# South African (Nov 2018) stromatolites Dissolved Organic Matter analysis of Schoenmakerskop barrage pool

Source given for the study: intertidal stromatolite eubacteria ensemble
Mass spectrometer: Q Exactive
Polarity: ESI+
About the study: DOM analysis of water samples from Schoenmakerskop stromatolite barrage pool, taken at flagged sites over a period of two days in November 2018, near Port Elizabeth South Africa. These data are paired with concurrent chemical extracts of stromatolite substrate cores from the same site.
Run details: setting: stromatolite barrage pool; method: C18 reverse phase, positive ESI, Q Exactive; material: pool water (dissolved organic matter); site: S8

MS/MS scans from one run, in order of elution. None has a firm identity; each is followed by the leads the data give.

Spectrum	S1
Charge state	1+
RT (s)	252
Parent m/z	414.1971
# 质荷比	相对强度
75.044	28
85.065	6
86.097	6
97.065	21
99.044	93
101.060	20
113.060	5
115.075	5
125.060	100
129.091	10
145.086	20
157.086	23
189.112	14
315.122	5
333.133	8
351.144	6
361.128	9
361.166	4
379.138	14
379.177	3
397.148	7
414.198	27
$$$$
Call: Likely formula C16H28O11 ([M+NH4]+, ion C16H32NO11+). Confidence 0.79.
Assigned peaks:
414.198 precursor
189.112 C9H17O4+
157.086 C8H13O3+
145.086 C7H13O3+
129.091 C7H13O2+
125.060 C7H9O2+
115.075 C6H11O2+
113.060 C6H9O2+
101.060 C5H9O2+
99.044 C5H7O2+
97.065 C6H9O+
85.065 C5H9O+
75.044 C3H7O2+

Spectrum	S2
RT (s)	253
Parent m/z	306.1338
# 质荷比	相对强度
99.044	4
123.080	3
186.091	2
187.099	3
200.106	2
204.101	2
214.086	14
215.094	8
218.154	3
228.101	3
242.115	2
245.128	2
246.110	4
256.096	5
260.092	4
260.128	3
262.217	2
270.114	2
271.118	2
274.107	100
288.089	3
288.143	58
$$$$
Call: Likely formula C16H19NO5 ([M+H]+, ion C16H20NO5+). Confidence 0.78.
Assigned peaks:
274.107 C15H16NO4+
260.092 C14H14NO4+
256.096 C15H14NO3+
214.086 C13H12NO2+

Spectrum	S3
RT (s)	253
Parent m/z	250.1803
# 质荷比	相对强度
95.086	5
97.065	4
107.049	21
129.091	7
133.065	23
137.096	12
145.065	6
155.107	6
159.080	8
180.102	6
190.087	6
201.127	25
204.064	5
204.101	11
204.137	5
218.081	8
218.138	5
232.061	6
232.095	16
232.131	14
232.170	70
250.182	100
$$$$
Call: Precursor loses H2O to 232.170. Tentative formulas, best first: C15H24NO2+, score 0.92. If right, neutral C15H23NO2, [M+H]+. If C15H24NO2+: peaks explained: 232.170 C15H22NO+, 201.127 C14H17O+, 180.102 C10H14NO2+, 155.107 C9H15O2+, 137.096 C9H13O+, 133.065 C9H9O+, 129.091 C7H13O2+, 107.049 C7H7O+, 97.065 C6H9O+, 95.086 C7H11+. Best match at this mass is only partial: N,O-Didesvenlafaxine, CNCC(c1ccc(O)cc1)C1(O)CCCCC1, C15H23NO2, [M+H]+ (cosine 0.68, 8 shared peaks).

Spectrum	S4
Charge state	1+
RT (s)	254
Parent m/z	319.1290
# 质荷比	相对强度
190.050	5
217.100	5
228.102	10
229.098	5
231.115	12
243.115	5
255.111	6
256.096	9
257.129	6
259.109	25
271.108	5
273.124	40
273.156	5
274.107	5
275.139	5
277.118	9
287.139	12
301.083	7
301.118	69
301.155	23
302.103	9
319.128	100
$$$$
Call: Ion formula probably C16H19N2O5+. Confidence 0.65.
Assigned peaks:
319.128 precursor
302.103 C16H16NO5+
301.118 C16H17N2O4+
277.118 C14H17N2O4+
275.139 C15H19N2O3+
274.107 C15H16NO4+
273.124 C15H17N2O3+
271.108 C15H15N2O3+
259.109 C14H15N2O3+
257.129 C15H17N2O2+
256.096 C15H14NO3+
229.098 C13H13N2O2+
228.102 C14H14NO2+
190.050 C10H8NO3+

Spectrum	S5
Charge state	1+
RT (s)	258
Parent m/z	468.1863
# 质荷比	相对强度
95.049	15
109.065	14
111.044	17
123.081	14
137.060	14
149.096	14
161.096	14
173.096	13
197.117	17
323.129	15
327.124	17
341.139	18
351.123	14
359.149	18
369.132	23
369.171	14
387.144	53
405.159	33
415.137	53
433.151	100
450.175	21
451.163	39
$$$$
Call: The ion is C22H30NO10+. Confidence 0.99.
Assigned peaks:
450.175 C22H28NO9+
387.144 C21H23O7+
369.132 C21H21O6+
359.149 C20H23O6+
351.123 C21H19O5+
341.139 C20H21O5+
327.124 C19H19O5+
323.129 C20H19O4+
197.117 C11H17O3+
173.096 C12H13O+
161.096 C11H13O+
149.096 C10H13O+
137.060 C8H9O2+
123.081 C8H11O+
111.044 C6H7O2+
109.065 C7H9O+
95.049 C6H7O+

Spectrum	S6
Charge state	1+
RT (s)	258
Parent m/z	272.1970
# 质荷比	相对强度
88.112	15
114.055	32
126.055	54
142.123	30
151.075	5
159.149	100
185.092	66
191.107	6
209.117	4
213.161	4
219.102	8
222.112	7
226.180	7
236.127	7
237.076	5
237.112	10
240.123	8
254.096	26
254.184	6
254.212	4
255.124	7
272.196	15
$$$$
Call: Likely formula C13H25N3O3 ([M+H]+, ion C13H26N3O3+). Confidence 0.76.
Assigned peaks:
272.196 precursor
185.092 C8H13N2O3+
159.149 C8H19N2O+
142.123 C8H16NO+
126.055 C6H8NO2+
114.055 C5H8NO2+
88.112 C5H14N+

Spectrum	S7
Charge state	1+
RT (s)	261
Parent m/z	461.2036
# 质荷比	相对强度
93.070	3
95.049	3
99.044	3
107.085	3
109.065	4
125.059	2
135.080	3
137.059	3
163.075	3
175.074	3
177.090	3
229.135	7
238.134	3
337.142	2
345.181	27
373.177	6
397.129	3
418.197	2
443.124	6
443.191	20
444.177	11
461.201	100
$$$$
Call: Ion formula probably C22H29N4O7+. Confidence 0.79.
Assigned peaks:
461.201 precursor
444.177 C22H26N3O7+
418.197 C21H28N3O6+
373.177 C20H25N2O5+
345.181 C19H25N2O4+
238.134 C15H16N3+
177.090 C11H13O2+
175.074 C11H11O2+
163.075 C10H11O2+
137.059 C8H9O2+
135.080 C9H11O+
125.059 C7H9O2+
109.065 C7H9O+
107.085 C8H11+
99.044 C5H7O2+
95.049 C6H7O+
93.070 C7H9+

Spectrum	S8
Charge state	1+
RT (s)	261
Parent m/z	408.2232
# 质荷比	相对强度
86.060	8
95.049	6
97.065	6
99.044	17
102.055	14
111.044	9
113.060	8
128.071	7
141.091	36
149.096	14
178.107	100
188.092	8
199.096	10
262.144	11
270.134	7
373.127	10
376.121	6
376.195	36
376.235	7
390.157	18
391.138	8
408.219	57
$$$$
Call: By mass alone: 149.096 C10H13O+, 141.091 C8H13O2+, 128.071 C6H10NO2+, 113.060 C6H9O2+, 111.044 C6H7O2+, 102.055 C4H8NO2+, 99.044 C5H7O2+, 97.065 C6H9O+, 95.049 C6H7O+, 86.060 C4H8NO+.

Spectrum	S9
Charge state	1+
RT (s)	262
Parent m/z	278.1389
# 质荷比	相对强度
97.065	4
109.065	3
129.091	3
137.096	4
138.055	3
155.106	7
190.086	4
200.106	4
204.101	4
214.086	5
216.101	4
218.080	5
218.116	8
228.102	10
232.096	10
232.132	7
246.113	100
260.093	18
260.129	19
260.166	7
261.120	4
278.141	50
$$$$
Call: Likely formula C15H19NO4 ([M+H]+, ion C15H20NO4+). Confidence 0.83.
Assigned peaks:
278.141 precursor
246.113 C14H16NO3+
232.096 C13H14NO3+
228.102 C14H14NO2+
218.080 C12H12NO3+
214.086 C13H12NO2+
204.101 C12H14NO2+
200.106 C13H14NO+
190.086 C11H12NO2+
155.106 C9H15O2+

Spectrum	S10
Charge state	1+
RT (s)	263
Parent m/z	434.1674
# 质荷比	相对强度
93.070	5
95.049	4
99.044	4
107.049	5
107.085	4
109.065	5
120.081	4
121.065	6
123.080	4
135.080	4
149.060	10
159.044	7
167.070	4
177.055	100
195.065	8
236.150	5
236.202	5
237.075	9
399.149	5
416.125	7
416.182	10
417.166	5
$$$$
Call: By mass alone: 121.065 C8H9O+, 109.065 C7H9O+, 107.049 C7H7O+. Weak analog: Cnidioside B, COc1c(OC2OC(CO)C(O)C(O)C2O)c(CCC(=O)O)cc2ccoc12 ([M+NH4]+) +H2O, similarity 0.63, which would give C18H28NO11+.

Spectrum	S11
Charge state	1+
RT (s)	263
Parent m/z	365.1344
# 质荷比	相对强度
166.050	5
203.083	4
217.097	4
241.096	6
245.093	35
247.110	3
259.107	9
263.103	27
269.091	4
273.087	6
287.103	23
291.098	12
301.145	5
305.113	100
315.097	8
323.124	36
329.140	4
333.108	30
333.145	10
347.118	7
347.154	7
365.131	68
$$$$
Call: Precursor loses CH4O to 333.108, C2H2O to 323.124, C2H4O2 to 305.113. Tentative formulas, best first: C17H21N2O7+, score 0.70. If right, neutral C17H20N2O7, [M+H]+. If C17H21N2O7+: assigned ions: 333.108 C16H17N2O6+, 323.124 C15H19N2O6+, 315.097 C16H15N2O5+, 305.113 C15H17N2O5+, 291.098 C14H15N2O5+, 287.103 C15H15N2O4+, 273.087 C14H13N2O4+, 263.103 C13H15N2O4+, 259.107 C14H15N2O3+, 245.093 C13H13N2O3+, 241.096 C14H13N2O2+, 217.097 C12H13N2O2+, 166.050 C8H8NO3+.

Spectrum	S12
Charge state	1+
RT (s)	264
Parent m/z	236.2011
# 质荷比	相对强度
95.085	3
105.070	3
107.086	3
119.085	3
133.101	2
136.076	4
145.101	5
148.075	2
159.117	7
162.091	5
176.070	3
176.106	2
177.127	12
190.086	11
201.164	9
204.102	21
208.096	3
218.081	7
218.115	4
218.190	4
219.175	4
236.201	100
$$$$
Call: Ion formula probably C15H26NO+.

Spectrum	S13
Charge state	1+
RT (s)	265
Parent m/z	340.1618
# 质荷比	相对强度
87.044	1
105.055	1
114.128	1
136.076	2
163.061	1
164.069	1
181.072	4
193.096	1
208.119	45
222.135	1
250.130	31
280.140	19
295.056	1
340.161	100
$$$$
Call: Precursor loses C2H4O2 to 280.140, C5H8O4 to 208.119.

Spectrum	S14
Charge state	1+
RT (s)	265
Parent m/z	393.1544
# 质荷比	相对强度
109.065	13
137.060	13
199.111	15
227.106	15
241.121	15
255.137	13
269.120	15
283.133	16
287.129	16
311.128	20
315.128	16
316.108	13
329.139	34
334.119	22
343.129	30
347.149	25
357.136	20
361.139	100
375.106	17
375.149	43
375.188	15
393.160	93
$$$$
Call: Precursor loses CH2O2 to 347.149, CH2O2 + H2O to 329.139. By mass alone: 137.060 C8H9O2+, 109.065 C7H9O+.

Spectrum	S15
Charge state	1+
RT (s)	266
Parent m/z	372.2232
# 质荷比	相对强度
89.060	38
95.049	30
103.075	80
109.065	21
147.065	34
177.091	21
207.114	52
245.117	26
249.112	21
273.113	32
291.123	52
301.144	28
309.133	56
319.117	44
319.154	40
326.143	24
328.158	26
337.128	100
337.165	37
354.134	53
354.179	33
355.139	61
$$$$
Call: Ion formula probably C15H34NO9+. A better scan would help confirm this.

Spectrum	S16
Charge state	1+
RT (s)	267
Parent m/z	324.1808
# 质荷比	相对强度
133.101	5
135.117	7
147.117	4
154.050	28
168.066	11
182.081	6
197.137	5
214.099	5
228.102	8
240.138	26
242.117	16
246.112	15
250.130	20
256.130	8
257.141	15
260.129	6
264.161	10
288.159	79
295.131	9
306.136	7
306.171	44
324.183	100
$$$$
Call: Precursor loses H2O to 306.171, 2 H2O to 288.159. By mass alone: 168.066 C8H10NO3+, 154.050 C7H8NO3+, 147.117 C11H15+, 135.117 C10H15+.

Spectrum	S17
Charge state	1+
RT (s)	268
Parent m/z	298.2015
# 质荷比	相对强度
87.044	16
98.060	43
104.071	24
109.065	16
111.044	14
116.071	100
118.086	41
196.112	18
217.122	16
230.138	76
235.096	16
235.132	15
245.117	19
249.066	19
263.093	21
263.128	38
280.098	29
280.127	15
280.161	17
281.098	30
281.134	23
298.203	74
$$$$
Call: Likely formula C16H27NO4 ([M+H]+, ion C16H28NO4+). Confidence 0.75.
Assigned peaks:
298.203 precursor
235.132 C14H19O3+
230.138 C11H20NO4+
217.122 C14H17O2+
196.112 C14H14N+
118.086 C5H12NO2+
116.071 C5H10NO2+
111.044 C6H7O2+
109.065 C7H9O+
104.071 C4H10NO2+
98.060 C5H8NO+
87.044 C4H7O2+

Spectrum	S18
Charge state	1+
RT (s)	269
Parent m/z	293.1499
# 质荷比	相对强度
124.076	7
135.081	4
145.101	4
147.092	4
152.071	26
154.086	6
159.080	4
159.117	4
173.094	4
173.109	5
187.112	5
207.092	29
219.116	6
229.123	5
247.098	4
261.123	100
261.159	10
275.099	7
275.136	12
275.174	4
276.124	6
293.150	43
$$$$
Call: Likely formula C15H20N2O4 ([M+H]+, ion C15H21N2O4+). A better scan would help confirm this. Confidence 0.72.
Assigned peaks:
293.150 precursor
276.124 C15H18NO4+
261.123 C14H17N2O3+
207.092 C14H11N2+
187.112 C13H15O+
154.086 C8H12NO2+
152.071 C8H10NO2+
147.092 C9H11N2+
124.076 C7H10NO+

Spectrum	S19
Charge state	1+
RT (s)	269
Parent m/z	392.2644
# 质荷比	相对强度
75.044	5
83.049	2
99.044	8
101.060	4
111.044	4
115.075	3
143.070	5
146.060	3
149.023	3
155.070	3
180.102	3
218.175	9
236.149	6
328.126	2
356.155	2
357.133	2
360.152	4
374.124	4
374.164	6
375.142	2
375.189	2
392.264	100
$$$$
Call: Ion formula probably C19H38NO7+. The call may need more than this one scan. Confidence 0.66.
Assigned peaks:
392.264 precursor
236.149 C10H22NO5+
218.175 C11H24NO3+
180.102 C10H14NO2+
155.070 C8H11O3+
149.023 C8H5O3+
143.070 C7H11O3+
115.075 C6H11O2+
111.044 C6H7O2+
101.060 C5H9O2+
99.044 C5H7O2+
83.049 C5H7O+
75.044 C3H7O2+

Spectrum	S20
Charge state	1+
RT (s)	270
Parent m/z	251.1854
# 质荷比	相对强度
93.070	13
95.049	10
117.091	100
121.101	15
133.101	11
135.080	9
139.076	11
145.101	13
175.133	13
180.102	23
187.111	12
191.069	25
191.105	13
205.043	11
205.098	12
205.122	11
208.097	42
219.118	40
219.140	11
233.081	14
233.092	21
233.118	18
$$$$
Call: Ion formula probably C12H27O5+.

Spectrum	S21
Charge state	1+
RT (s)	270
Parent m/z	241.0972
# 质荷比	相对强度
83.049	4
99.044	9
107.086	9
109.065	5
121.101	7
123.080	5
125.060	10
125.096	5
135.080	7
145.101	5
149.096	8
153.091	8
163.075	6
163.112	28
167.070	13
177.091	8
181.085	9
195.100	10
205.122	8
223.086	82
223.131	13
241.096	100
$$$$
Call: Tentatively O=C(O)CCc1nccc2c1[nH]c1ccccc12 or a related isomer (C14H12N2O2, [M+H]+). Confidence 0.56.
Structure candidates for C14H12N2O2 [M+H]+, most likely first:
O=C(O)CCc1nccc2c1[nH]c1ccccc12 (10%)
none of these (90%)
Assigned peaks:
241.096 precursor
223.086 C14H11N2O+
163.075 C10H11O2+
145.101 C11H13+
125.060 C7H9O2+
109.065 C7H9O+
99.044 C5H7O2+
83.049 C5H7O+

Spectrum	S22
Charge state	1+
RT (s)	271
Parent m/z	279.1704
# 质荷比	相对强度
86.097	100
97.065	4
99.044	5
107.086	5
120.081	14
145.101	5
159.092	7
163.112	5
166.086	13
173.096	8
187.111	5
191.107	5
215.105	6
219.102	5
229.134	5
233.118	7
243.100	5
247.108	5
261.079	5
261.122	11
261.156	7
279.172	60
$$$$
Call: Tentative formulas, best first: C15H23N2O3+, score 0.89. If right, neutral C15H22N2O3, [M+H]+. If C15H23N2O3+: assigned ions: 229.134 C14H17N2O+, 219.102 C13H15O3+, 191.107 C12H15O2+, 187.111 C13H15O+, 173.096 C12H13O+, 166.086 C9H12NO2+, 163.112 C11H15O+, 159.092 C10H11N2+, 145.101 C11H13+, 120.081 C8H10N+, 107.086 C8H11+, 99.044 C5H7O2+, 97.065 C6H9O+, 86.097 C5H12N+. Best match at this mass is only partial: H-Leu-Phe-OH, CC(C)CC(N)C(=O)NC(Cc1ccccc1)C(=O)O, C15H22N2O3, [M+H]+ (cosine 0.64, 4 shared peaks).
